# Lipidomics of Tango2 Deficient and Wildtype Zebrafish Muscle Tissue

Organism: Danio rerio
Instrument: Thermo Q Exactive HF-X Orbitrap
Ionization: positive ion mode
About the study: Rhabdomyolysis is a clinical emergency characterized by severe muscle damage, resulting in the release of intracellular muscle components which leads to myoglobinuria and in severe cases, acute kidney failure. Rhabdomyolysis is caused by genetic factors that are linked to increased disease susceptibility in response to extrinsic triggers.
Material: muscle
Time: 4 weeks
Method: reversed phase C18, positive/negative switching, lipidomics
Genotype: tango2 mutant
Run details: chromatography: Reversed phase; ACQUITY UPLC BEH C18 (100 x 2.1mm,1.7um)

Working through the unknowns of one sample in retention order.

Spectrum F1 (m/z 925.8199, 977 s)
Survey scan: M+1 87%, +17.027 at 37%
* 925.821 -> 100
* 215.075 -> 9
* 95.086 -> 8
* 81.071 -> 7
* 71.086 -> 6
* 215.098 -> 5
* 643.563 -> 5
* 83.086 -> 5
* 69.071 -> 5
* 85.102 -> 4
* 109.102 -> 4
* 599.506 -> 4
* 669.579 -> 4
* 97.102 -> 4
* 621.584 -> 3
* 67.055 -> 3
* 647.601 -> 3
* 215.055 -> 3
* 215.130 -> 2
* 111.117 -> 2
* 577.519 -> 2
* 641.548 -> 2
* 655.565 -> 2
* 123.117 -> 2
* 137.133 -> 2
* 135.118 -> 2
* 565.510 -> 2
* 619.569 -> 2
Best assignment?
Ion formula C58H110NaO6+; adduct and structure open. Likely class: Glycerolipids. Another ion of the same compound would help confirm this.
Peak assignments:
- 67.055 C5H7+
- 69.071 C5H9+
- 71.086 C5H11+
- 81.071 C6H9+
- 83.086 C6H11+
- 85.102 C6H13+
- 95.086 C7H11+
- 97.102 C7H13+
- 109.102 C8H13+
- 111.117 C8H15+
- 123.117 C9H15+
- 135.118 C10H15+
- 137.133 C10H17+
- 577.519 C35H70NaO4+
- 599.506 C37H68NaO4+
- 619.569 C40H75O4+
- 647.601 C42H79O4+
- 655.565 C41H76NaO4+
- 925.821 C58H110NaO6+ (precursor)

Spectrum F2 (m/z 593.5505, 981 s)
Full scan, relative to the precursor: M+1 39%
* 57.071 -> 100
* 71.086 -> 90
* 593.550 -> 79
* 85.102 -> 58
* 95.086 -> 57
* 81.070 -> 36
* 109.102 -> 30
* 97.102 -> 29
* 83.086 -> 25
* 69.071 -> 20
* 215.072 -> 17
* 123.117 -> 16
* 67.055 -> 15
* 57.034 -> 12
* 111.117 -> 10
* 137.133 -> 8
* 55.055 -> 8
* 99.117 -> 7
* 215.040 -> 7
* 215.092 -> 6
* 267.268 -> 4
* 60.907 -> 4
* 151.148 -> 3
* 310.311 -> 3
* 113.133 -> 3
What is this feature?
Ion formula probably C38H73O4+. Likely class: Glycerolipids.
Peak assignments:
- 55.055 C4H7+
- 57.034 C3H5O+
- 57.071 C4H9+
- 67.055 C5H7+
- 69.071 C5H9+
- 71.086 C5H11+
- 81.070 C6H9+
- 83.086 C6H11+
- 85.102 C6H13+
- 95.086 C7H11+
- 97.102 C7H13+
- 99.117 C7H15+
- 109.102 C8H13+
- 111.117 C8H15+
- 123.117 C9H15+
- 137.133 C10H17+
- 593.550 C38H73O4+ (precursor)

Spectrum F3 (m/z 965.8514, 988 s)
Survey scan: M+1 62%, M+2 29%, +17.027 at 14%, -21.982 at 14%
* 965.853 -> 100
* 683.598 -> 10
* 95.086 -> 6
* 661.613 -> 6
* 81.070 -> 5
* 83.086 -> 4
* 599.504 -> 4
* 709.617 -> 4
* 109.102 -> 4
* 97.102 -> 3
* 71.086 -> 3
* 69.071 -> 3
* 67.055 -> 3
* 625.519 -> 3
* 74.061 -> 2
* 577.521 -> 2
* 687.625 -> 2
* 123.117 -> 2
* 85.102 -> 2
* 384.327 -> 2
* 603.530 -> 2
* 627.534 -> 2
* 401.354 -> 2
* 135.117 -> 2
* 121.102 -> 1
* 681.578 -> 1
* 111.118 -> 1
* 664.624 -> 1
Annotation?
C61H114NaO6+; most likely C61H114O6 as [M+Na]+. No structure assigned. Likely class: Glycerolipids.
Peak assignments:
- 67.055 C5H7+
- 69.071 C5H9+
- 71.086 C5H11+
- 81.070 C6H9+
- 83.086 C6H11+
- 85.102 C6H13+
- 95.086 C7H11+
- 97.102 C7H13+
- 109.102 C8H13+
- 111.118 C8H15+
- 121.102 C9H13+
- 123.117 C9H15+
- 135.117 C10H15+
- 599.504 C37H68NaO4+
- 625.519 C39H70NaO4+
- 627.534 C39H72NaO4+
- 965.853 C61H114NaO6+ (precursor)

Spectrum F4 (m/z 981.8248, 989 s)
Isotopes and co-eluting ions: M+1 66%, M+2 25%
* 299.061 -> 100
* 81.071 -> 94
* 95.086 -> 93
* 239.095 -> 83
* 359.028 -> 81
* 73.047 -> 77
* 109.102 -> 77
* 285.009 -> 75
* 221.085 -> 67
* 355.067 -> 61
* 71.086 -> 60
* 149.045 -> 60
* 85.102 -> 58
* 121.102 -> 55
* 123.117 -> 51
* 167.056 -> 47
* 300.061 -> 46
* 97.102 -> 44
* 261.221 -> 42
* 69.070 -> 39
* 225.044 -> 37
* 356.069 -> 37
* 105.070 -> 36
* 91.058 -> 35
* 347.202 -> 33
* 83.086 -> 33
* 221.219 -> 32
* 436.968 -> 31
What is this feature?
Likely siloxane background ion.

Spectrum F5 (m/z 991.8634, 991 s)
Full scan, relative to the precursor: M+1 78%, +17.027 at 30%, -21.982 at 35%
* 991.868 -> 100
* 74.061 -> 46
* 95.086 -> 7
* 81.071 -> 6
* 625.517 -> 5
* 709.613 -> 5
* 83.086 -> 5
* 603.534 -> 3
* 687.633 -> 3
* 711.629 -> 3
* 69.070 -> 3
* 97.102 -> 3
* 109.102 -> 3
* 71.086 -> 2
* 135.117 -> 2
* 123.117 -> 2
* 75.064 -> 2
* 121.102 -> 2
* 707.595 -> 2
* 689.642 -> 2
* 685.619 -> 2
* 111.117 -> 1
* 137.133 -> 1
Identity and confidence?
Ion formula C63H116NaO6+; adduct and structure open. A better scan would help confirm this.

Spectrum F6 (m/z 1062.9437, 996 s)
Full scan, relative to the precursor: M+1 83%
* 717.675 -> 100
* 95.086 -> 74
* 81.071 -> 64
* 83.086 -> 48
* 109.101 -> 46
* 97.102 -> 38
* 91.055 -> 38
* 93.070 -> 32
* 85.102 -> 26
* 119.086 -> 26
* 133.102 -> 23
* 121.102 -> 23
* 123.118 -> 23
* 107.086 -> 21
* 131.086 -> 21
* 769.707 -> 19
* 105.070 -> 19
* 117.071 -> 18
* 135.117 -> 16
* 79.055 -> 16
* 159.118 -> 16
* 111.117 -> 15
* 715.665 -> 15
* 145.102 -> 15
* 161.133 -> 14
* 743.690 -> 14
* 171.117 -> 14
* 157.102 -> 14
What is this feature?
Ion formula C69H124NO6+; adduct and structure open. Likely class: Glycerolipids.
Peak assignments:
- 79.055 C6H7+
- 81.071 C6H9+
- 83.086 C6H11+
- 85.102 C6H13+
- 91.055 C7H7+
- 93.070 C7H9+
- 95.086 C7H11+
- 97.102 C7H13+
- 105.070 C8H9+
- 107.086 C8H11+
- 109.101 C8H13+
- 111.117 C8H15+
- 117.071 C9H9+
- 119.086 C9H11+
- 121.102 C9H13+
- 123.118 C9H15+
- 131.086 C10H11+
- 133.102 C10H13+
- 135.117 C10H15+
- 145.102 C11H13+
- 157.102 C12H13+
- 159.118 C12H15+
- 161.133 C12H17+
- 171.117 C13H15+
- 715.665 C47H87O4+

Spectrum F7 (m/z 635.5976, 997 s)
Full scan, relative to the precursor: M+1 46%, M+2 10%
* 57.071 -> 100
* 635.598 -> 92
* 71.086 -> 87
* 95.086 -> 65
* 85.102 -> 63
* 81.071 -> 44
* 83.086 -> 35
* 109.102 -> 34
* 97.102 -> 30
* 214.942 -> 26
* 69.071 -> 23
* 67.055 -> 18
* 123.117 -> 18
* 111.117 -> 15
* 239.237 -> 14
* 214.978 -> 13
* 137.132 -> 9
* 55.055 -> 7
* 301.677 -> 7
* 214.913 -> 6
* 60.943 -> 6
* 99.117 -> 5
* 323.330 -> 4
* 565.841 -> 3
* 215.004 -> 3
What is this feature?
Ion formula probably C41H79O4+. Likely class: Glycerolipids.
Peak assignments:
- 55.055 C4H7+
- 57.071 C4H9+
- 67.055 C5H7+
- 69.071 C5H9+
- 71.086 C5H11+
- 81.071 C6H9+
- 83.086 C6H11+
- 85.102 C6H13+
- 95.086 C7H11+
- 97.102 C7H13+
- 99.117 C7H15+
- 109.102 C8H13+
- 111.117 C8H15+
- 123.117 C9H15+
- 137.132 C10H17+
- 239.237 C16H31O+
- 635.598 C41H79O4+ (precursor)

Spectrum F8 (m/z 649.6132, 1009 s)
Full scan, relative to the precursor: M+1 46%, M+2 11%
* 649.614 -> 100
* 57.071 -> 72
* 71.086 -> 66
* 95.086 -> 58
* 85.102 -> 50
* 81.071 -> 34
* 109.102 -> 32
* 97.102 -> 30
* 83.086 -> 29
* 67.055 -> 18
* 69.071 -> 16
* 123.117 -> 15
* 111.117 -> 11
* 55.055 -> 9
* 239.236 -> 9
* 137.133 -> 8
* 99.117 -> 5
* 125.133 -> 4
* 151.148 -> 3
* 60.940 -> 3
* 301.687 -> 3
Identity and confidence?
Ion formula probably C42H81O4+.
Peak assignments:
- 55.055 C4H7+
- 57.071 C4H9+
- 67.055 C5H7+
- 69.071 C5H9+
- 71.086 C5H11+
- 81.071 C6H9+
- 83.086 C6H11+
- 85.102 C6H13+
- 95.086 C7H11+
- 97.102 C7H13+
- 99.117 C7H15+
- 109.102 C8H13+
- 111.117 C8H15+
- 123.117 C9H15+
- 125.133 C9H17+
- 137.133 C10H17+
- 151.148 C11H19+
- 649.614 C42H81O4+ (precursor)
